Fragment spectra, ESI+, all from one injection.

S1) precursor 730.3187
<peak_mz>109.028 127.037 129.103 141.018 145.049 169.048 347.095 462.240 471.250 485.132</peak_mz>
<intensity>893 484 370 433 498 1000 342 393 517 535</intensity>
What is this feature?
No confident formula. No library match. Eluted at 385 s.

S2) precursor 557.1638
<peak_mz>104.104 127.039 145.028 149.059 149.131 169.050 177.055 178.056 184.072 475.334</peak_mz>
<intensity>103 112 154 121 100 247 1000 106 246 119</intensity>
<annotation>"" "C6H7O3+" "C9H5O2+" "C9H9O2+" "" "C8H9O4+" "C10H9O3+" "" "C9H12O4+•" ""</annotation>
Annotation?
Ion formula probably C26H30NaO12+. This scan alone may not settle the call. Confidence 0.70. Eluted at 404 s.

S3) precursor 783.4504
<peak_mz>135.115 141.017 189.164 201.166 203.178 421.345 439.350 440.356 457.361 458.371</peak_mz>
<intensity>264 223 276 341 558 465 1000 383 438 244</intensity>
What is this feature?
No confident formula. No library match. Eluted at 406 s.

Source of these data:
Source given for the study: Mus musculus
Acquired on: maXis
Preparation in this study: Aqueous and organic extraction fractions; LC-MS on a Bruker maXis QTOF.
Sample: extract: aqueous; material: chow diet
Study: Mouse dataset
